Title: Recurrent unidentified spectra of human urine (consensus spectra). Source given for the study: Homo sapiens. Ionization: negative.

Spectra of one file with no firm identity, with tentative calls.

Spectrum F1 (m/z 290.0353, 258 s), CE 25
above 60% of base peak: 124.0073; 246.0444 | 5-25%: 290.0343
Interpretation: Ion C10H12NO7S-, likely [M+CH3COO]- of C8H9NO5S; structure open. This ion alone may not settle the call. Confidence 0.80.
Annotated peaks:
  290.0343 = C10H12NO7S- (precursor)
  246.0444 = C9H12NO5S- (CO2 lost)
  124.0073 = C2H6NO3S- (C8H6O4 lost)

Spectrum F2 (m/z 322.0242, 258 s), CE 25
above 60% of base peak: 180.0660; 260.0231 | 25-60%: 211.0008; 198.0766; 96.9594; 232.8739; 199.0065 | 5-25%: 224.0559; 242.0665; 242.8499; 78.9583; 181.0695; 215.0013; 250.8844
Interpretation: Ion C10H12NO9S-, likely [M-H]- of C10H13NO9S; structure open. Confidence 0.84.
Annotated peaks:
  260.0231 = C9H10NO6S- (CH2O3 lost)
  242.0665 = C10H12NO6- (SO3 lost)
  224.0559 = C10H10NO5- (H2O4S lost)
  215.0013 = C8H7O5S- (C2H5NO4 lost)
  199.0065 = C8H7O4S- (C2H5NO5 lost)
  198.0766 = C9H12NO4- (CO5S lost)
  180.0660 = C9H10NO3- (CH2O6S lost)
  96.9594 = HO4S-

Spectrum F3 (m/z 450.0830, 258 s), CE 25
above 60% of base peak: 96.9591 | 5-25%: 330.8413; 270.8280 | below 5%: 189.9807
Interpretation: Likely inorganic or metal-containing ion. Confidence 0.80.

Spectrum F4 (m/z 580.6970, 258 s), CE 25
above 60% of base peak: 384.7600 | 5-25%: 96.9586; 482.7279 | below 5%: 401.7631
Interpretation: Likely inorganic or metal-containing ion. Confidence 0.80.

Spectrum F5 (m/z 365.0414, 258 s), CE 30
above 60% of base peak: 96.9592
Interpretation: Likely inorganic or metal-containing ion. This scan alone may not settle the call. Confidence 0.78.

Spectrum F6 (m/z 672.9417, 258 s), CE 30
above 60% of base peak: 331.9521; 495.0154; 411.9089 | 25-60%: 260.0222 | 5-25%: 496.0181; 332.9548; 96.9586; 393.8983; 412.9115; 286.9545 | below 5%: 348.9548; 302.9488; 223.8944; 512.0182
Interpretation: Likely inorganic or metal-containing ion. Confidence 0.80.

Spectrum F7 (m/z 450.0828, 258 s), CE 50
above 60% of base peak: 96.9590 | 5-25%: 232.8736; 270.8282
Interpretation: Likely inorganic or metal-containing ion. Confidence 0.80.

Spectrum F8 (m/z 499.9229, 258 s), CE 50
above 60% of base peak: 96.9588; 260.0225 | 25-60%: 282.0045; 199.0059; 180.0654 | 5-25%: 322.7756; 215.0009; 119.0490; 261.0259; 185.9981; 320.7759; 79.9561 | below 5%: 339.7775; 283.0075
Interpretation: Likely inorganic or metal-containing ion. This scan alone may not settle the call. Confidence 0.78.

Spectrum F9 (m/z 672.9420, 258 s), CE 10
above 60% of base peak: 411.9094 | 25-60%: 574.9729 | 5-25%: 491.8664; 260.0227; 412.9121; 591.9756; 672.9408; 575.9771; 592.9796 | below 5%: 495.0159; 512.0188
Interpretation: Likely inorganic or metal-containing ion. This scan alone may not settle the call. Confidence 0.78.

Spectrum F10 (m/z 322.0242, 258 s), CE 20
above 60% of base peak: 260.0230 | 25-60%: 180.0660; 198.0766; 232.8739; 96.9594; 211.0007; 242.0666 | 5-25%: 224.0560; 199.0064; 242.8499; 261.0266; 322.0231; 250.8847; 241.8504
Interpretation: Ion C10H12NO9S-, likely [M-H]- of C10H13NO9S; structure open. Confidence 0.84.
Annotated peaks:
  322.0231 = C10H12NO9S- (precursor)
  260.0230 = C9H10NO6S- (CH2O3 lost)
  242.0666 = C10H12NO6- (SO3 lost)
  224.0560 = C10H10NO5- (H2O4S lost)
  199.0064 = C8H7O4S- (C2H5NO5 lost)
  198.0766 = C9H12NO4- (CO5S lost)
  180.0660 = C9H10NO3- (CH2O6S lost)
  96.9594 = HO4S-

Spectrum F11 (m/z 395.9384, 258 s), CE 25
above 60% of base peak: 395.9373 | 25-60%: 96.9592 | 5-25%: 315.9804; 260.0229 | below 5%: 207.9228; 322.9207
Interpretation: Likely inorganic or metal-containing ion. Confidence 0.80.

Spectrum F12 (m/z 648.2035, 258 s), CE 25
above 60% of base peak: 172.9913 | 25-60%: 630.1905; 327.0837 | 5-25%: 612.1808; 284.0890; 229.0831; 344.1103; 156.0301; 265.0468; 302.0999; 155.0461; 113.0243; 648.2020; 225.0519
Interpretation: Losses from the precursor: H2O to 630.1905, 2 H2O to 612.1808. Tentative formulas, best first: C27H33F3N3O12-, score 0.85; C33H34N3O9S-, score 0.15. The first would be C27H34F3N3O12 as [M-H]-. Under C27H33F3N3O12-: fragment formulas: 630.1905 C27H31F3N3O11-, 612.1808 C27H29F3N3O10-, 172.9913 C3H3F2O6-.

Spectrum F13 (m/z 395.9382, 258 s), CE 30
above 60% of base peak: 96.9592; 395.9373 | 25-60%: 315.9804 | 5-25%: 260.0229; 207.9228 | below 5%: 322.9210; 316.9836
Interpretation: Likely inorganic or metal-containing ion. Confidence 0.80.

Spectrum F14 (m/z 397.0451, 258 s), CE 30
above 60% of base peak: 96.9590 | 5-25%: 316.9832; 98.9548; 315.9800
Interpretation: Likely inorganic or metal-containing ion. Confidence 0.80.

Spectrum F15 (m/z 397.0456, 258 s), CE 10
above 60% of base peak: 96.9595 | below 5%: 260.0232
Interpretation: Likely inorganic or metal-containing ion. Confidence 0.80.

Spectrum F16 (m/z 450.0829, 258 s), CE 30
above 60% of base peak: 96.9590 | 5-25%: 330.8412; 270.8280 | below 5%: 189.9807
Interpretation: Likely inorganic or metal-containing ion. Confidence 0.80.

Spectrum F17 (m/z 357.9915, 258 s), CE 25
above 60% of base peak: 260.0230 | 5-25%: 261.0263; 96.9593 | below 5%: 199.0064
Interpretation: Tentative formulas, best first: C9H12NO10S2-, score 0.78. The first would be C9H13NO10S2 as [M-H]-. Under C9H12NO10S2-: peaks explained: 260.0230 C9H10NO6S-, 199.0064 C8H7O4S-, 96.9593 HO4S-.

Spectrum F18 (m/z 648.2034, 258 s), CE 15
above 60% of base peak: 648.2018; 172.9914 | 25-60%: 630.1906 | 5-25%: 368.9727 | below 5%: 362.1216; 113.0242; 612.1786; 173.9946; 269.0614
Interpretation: Losses from the precursor: H2O to 630.1906. Tentative formulas, best first: C27H33F3N3O12-, score 0.86; C33H34N3O9S-, score 0.14. The first would be C27H34F3N3O12 as [M-H]-. Under C27H33F3N3O12-: fragments: 630.1906 C27H31F3N3O11-, 612.1786 C27H29F3N3O10-, 172.9914 C3H3F2O6-, 113.0242 C5H5O3-.

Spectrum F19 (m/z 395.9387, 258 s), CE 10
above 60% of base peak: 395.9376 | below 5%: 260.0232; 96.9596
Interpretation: Likely inorganic or metal-containing ion. This scan alone may not settle the call. Confidence 0.78.

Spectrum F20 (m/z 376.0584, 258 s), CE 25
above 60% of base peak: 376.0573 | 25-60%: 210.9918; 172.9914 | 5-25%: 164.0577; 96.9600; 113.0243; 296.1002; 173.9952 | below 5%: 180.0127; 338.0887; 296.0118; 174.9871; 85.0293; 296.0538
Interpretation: Composition C11H14N5O8S-; not identified further. Likely class: Purine nucleosides. This scan alone may not settle the call. Confidence 0.97.
Annotated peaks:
  376.0573 = C11H14N5O8S- (precursor)
  296.1002 = C11H14N5O5- (SO3 lost)
  180.0127 = C8H6NO2S- (C3H8N4O6 lost)
  172.9914 = C6H5O4S-
  113.0243 = C5H5O3-
  96.9600 = HO4S-

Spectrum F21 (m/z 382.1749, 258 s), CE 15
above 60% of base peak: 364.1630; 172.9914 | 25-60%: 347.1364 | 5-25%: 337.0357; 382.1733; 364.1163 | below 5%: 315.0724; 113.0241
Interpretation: Ion C16H24N5O6-, likely [M-H]- of C16H25N5O6; structure open. Confidence 0.70.
Annotated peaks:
  382.1733 = C16H24N5O6- (precursor)
  364.1630 = C16H22N5O5- (H2O lost)
  347.1364 = C16H19N4O5- (H2O + NH3 lost)
  113.0241 = C5H5O3-
Structure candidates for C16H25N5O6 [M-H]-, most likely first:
  CCC(C)C(NC(=O)C(Cc1cnc[nH]1)NC(=O)C(N)CC(=O)O)C(=O)O (5%)
  CC(C)CC(NC(=O)C(Cc1cnc[nH]1)NC(=O)C(N)CC(=O)O)C(=O)O (3%)
  CCC(C)C(NC(=O)C(N)CC(=O)O)C(=O)NC(Cc1cnc[nH]1)C(=O)O (3%)
  other (89%)

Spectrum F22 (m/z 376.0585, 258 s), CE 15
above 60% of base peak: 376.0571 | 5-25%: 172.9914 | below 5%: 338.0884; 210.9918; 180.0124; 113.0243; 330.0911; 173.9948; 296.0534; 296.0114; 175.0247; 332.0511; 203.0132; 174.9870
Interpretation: Ion C11H14N5O8S-, likely [M-H]- of C11H15N5O8S; structure open. This scan alone may not settle the call. Confidence 0.92.
Annotated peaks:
  376.0571 = C11H14N5O8S- (precursor)
  203.0132 = C6H7N2O4S- (C5H7N3O4 lost)
  180.0124 = C8H6NO2S- (C3H8N4O6 lost)
  175.0247 = C6H7O6-
  172.9914 = C6H5O4S-
  113.0243 = C5H5O3-
Structure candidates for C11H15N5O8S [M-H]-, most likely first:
  CNc1nc2c(ncn2C2OC(COS(=O)(=O)O)C(O)C2O)c(=O)[nH]1 (in silico) (10%)
  CN=c1nc(O)c2ncn(C3OC(CO)C(OS(=O)(=O)O)C3O)c2[nH]1 (in silico) (5%)
  other (85%)

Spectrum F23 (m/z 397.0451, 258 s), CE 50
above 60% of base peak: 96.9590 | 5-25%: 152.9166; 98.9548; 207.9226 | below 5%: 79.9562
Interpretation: Likely inorganic or metal-containing ion. Confidence 0.80.

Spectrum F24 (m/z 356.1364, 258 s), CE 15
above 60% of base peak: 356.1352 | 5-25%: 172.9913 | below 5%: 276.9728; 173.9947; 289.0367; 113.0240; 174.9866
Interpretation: Composition C16H22NO8-; not identified further. This scan alone may not settle the call.

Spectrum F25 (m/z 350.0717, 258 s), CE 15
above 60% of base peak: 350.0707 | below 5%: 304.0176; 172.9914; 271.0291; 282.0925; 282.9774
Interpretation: Best ion formula, uncertain: C16H16NO6S-. This scan alone may not settle the call.

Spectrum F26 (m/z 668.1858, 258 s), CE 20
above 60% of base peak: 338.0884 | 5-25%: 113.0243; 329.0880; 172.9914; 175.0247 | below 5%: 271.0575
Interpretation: Fragments with one fitting formula: 113.0243 C5H5O3-. Tentative formulas, best first: C30H38NO12S2-, score 0.30.

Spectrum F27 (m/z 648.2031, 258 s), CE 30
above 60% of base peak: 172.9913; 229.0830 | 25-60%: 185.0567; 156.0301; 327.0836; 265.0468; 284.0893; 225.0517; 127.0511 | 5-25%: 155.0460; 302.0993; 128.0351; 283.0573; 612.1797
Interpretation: Losses from the precursor: 2 H2O to 612.1797. Fragments with one fitting formula: 128.0351 C5H6NO3-. Tentative formulas, best first: C33H34N3O9S-, score 0.12.

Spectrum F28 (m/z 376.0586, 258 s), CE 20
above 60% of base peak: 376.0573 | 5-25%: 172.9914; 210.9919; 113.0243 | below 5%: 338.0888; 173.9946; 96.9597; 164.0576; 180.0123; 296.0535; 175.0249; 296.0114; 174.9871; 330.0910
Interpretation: Ion C11H14N5O8S-, likely [M-H]- of C11H15N5O8S; structure open. This scan alone may not settle the call. Confidence 0.92.
Annotated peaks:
  376.0573 = C11H14N5O8S- (precursor)
  180.0123 = C8H6NO2S- (C3H8N4O6 lost)
  172.9914 = C6H5O4S-
  113.0243 = C5H5O3-
  96.9597 = HO4S-
Structure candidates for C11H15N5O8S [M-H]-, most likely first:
  CNc1nc2c(ncn2C2OC(COS(=O)(=O)O)C(O)C2O)c(=O)[nH]1 (in silico) (10%)
  CN=c1nc(O)c2ncn(C3OC(CO)C(OS(=O)(=O)O)C3O)c2[nH]1 (in silico) (5%)
  other (85%)

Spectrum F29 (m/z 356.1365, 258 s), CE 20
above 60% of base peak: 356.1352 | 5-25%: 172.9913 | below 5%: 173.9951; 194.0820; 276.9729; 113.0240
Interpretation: Composition C16H22NO8-; not identified further. This scan alone may not settle the call.
